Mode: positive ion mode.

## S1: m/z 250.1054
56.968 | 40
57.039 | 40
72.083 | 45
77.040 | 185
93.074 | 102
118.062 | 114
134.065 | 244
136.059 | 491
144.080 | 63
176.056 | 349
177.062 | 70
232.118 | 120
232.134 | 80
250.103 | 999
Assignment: Ion formula C11H17NNaO4+; adduct and structure open. This ion alone may not settle the call. tR 275 s.

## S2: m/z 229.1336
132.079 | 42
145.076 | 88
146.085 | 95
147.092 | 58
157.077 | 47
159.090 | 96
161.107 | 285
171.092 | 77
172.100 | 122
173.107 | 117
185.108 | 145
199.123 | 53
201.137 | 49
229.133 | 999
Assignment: Ion C14H17N2O+, likely [M+H]+ of C14H16N2O; structure open. tR 266 s.

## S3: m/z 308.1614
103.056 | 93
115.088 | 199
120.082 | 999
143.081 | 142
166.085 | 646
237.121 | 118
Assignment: Best ion formula, uncertain: C15H22N3O4+. A better scan would help confirm this. tR 261 s.

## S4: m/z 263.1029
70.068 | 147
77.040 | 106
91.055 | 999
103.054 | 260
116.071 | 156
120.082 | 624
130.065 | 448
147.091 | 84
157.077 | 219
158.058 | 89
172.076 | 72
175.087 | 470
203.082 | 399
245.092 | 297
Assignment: [M+H]+ of C13H14N2O4; a weak lead is O=C(O)CC1NC(=O)C(Cc2ccccc2)NC1=O or something close to it. tR 275 s.
Candidates for C13H14N2O4 [M+H]+, with the chance of each: 0.69 O=C(O)CC1NC(=O)C(Cc2ccccc2)NC1=O; 0.04 6-amino-3-benzyl-1,4-oxazocane-2,5,8-trione, NC1CC(=O)OC(=O)C(Cc2ccccc2)NC1=O; 0.27 not listed

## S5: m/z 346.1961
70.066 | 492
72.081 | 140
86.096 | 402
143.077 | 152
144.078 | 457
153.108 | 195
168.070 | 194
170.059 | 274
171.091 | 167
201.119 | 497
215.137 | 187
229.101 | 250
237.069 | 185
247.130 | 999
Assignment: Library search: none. Formula: undetermined. Small ions: 171.091 C11H11N2+, 86.096 C5H12N+, 72.081 C4H10N+, 70.066 C4H8N+. tR 264 s.

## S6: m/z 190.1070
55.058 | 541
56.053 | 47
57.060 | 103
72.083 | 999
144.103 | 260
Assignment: Best ion formula, uncertain: C8H16NO4+. This ion alone may not settle the call. Much of the strong signal is not assigned to this ion. tR 273 s.

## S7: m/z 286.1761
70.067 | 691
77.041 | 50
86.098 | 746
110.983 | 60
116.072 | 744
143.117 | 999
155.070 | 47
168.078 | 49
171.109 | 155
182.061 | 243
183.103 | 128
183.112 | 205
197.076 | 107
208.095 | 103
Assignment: Ion C13H24N3O4+, likely [M+H]+ of C13H23N3O4; structure open. A better scan would help confirm this. tR 278 s.

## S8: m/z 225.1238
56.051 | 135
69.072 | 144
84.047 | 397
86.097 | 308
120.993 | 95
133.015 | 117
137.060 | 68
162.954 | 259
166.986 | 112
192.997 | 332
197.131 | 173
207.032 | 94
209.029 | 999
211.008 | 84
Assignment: Best ion formula, uncertain: C11H17N2O3+. A better scan would help confirm this. Much of the strong signal is not assigned to this ion. tR 260 s.

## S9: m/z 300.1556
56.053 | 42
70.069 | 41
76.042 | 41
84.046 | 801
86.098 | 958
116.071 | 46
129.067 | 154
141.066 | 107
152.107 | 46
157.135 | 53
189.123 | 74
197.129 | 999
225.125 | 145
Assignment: Best ion formula, uncertain: C13H22N3O5+. This spectrum alone may not be enough to confirm it. tR 268 s.

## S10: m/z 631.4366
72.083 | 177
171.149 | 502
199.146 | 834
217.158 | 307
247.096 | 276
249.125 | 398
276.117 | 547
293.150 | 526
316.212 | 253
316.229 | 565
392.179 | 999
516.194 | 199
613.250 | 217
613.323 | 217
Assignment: Ion C30H59N6O8+, likely [2M+H]+ of C15H29N3O4; structure open. This ion alone may not settle the call. tR 263 s.

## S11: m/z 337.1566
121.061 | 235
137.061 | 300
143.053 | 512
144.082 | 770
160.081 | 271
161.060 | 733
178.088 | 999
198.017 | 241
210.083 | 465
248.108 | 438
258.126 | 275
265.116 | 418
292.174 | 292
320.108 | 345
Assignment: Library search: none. Formula: undetermined. Small ions: 144.082 C10H10N+. tR 271 s.

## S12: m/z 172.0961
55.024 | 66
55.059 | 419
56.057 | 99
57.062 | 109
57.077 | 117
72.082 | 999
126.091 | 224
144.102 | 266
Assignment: Ion formula C8H14NO3+; adduct and structure open. This ion alone may not settle the call. Much of the strong signal is not assigned to this ion. tR 273 s.

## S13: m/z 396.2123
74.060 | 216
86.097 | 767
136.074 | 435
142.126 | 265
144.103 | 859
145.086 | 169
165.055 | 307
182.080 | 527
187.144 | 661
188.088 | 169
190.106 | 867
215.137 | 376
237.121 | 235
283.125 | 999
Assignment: Best ion formula, uncertain: C19H30N3O6+. tR 272 s.
Candidates for C19H29N3O6 [M+H]+, with the chance of each: 0.09 Thr-Ile-Tyr, CCC(C)C(NC(=O)C(N)C(C)O)C(=O)NC(Cc1ccc(O)cc1)C(=O)O; 0.07 Leu-Thr-Tyr, CC(C)CC(N)C(=O)NC(C(=O)NC(Cc1ccc(O)cc1)C(=O)O)C(C)O; 0.06 Ile-Thr-Tyr, CCC(C)C(N)C(=O)NC(C(=O)NC(Cc1ccc(O)cc1)C(=O)O)C(C)O; 0.03 CCC(C)C(N)C(=O)NC(CCO)C(=O)NC(Cc1ccc(O)cc1)C(=O)O (in silico); 0.75 not listed

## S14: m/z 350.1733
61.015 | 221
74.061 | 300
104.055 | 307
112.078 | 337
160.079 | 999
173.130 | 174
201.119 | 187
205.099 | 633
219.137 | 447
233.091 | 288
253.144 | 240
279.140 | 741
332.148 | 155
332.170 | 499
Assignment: Best ion formula, uncertain: C14H28N3O5S+. This spectrum alone may not be enough to confirm it. tR 263 s.
Candidates for C14H27N3O5S [M+H]+, with the chance of each: 0.35 Thr-Val-Met, CSCCC(NC(=O)C(NC(=O)C(N)C(C)O)C(C)C)C(=O)O; 0.03 Val-Thr-Met, CSCCC(NC(=O)C(NC(=O)C(N)C(C)C)C(C)O)C(=O)O; 0.62 not listed

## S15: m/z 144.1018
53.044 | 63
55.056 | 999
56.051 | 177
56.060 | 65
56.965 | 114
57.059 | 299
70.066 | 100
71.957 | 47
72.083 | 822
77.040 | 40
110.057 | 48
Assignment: Ion formula C7H14NO2+; adduct and structure open. Much of the strong signal is not assigned to this ion. tR 274 s.

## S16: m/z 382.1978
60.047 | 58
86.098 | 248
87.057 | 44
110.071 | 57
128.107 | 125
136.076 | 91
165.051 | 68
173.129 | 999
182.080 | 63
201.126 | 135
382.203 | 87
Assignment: Ion C18H28N3O6+, likely [M+H]+ of C18H27N3O6; structure open. tR 266 s.
Candidates for C18H27N3O6 [M+H]+, with the chance of each: 0.30 Ser-Leu-Tyr, CC(C)CC(NC(=O)C(N)CO)C(=O)NC(Cc1ccc(O)cc1)C(=O)O; 0.12 Ser-Ile-Tyr, CCC(C)C(NC(=O)C(N)CO)C(=O)NC(Cc1ccc(O)cc1)C(=O)O; 0.58 not listed

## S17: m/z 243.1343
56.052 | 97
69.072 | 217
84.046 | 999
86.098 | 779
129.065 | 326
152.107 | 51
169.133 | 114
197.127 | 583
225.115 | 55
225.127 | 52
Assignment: Best ion formula, uncertain: C11H19N2O4+. This ion alone may not settle the call. tR 261 s.

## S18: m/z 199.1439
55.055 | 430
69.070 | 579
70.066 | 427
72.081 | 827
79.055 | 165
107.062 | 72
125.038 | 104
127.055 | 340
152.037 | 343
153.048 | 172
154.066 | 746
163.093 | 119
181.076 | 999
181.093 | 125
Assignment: Ion formula C10H19N2O2+; adduct and structure open. A better scan would help confirm this. Much of the strong signal is not assigned to this ion. tR 262 s.

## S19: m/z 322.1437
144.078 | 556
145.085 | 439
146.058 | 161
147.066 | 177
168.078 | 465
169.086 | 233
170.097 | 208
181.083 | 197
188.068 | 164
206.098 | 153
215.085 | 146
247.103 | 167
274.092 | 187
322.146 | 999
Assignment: Best ion formula, uncertain: C20H20NO3+. tR 265 s.

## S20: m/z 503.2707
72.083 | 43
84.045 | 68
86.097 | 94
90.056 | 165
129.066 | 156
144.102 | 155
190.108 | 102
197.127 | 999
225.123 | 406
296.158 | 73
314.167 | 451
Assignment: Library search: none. Formula: undetermined. Small ions: 129.066 C5H9N2O2+, 86.097 C5H12N+, 84.045 C4H6NO+. tR 272 s.

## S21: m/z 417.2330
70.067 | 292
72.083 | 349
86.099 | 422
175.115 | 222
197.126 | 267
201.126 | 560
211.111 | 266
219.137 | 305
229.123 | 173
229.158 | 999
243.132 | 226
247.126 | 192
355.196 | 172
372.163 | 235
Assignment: Best ion formula, uncertain: C18H33N4O7+. This spectrum alone may not be enough to confirm it. tR 265 s.

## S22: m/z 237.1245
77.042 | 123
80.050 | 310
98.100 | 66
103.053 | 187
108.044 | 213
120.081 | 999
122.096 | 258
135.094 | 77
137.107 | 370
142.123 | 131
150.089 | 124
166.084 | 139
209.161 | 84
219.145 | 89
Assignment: Ion C12H17N2O3+, likely [M+H]+ of C12H16N2O3; structure open. tR 277 s.

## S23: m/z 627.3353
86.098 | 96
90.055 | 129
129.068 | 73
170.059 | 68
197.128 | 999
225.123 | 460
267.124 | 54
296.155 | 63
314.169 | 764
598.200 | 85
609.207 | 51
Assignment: Best ion formula, uncertain: C28H47N6O10+. This ion alone may not settle the call. tR 270 s.

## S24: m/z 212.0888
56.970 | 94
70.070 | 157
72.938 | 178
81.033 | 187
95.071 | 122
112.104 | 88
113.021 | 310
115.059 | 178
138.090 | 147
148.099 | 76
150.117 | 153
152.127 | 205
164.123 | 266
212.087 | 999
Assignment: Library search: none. Formula: undetermined. Precursor loses C2H2O3 to 138.090. tR 273 s.

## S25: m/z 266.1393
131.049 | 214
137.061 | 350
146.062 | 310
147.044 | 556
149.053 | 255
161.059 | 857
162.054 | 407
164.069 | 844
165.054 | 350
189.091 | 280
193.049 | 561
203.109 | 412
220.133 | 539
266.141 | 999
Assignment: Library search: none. Formula: undetermined. tR 261 s.

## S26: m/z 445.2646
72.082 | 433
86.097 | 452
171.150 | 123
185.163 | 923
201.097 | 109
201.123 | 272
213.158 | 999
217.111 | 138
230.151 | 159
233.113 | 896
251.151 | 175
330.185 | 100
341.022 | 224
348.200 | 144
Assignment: Best ion formula, uncertain: C20H37N4O7+. A better scan would help confirm this. tR 264 s.

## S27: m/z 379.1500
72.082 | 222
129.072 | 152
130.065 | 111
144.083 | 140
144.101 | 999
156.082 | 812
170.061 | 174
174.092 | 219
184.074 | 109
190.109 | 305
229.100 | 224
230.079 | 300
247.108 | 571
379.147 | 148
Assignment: Ion C18H23N2O7+, likely [M+H]+ of C18H22N2O7; structure open. A better scan would help confirm this. tR 270 s.

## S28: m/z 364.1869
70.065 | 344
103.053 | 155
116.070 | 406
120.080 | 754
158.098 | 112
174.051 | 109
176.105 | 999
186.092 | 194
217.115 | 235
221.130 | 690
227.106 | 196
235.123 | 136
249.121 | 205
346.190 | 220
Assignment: Likely Phe-Thr-Pro, CC(O)C(NC(=O)C(N)Cc1ccccc1)C(=O)N1CCCC1C(=O)O or a close isomer (C18H25N3O5, [M+H]+). Likely class: Carboxylic acids and derivatives. tR 264 s.
Candidates for C18H25N3O5 [M+H]+, with the chance of each: 0.71 Phe-Thr-Pro, CC(O)C(NC(=O)C(N)Cc1ccccc1)C(=O)N1CCCC1C(=O)O; 0.29 not listed

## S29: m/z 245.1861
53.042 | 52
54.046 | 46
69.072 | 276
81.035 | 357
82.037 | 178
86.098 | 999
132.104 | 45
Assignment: Ion formula C12H25N2O3+; adduct and structure open. A better scan would help confirm this. Much of the strong signal is not assigned to this ion. tR 266 s.

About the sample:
Source given for the study: vinegar
Acquired on: Agilent 5977B,  TripleTOF5600
Sample: material: commercial vinegar
Data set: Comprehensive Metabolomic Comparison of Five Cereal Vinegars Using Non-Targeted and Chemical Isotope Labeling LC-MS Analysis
